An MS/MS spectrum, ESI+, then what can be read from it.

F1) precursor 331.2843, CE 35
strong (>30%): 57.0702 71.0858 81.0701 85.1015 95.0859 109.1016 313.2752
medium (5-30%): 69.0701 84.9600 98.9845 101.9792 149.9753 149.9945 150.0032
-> Neutral losses: H2O to 313.2752. Probably MG 16:0, C19H38O4, as [M+H]+. Confidence 0.71. Retention 12.2 min.

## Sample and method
Species: Vibrio cholerae
Instrument: Thermo Fusion Orbitrap
Strain: N16961 background
Method: rp pos
Material: bacterial cells
Sample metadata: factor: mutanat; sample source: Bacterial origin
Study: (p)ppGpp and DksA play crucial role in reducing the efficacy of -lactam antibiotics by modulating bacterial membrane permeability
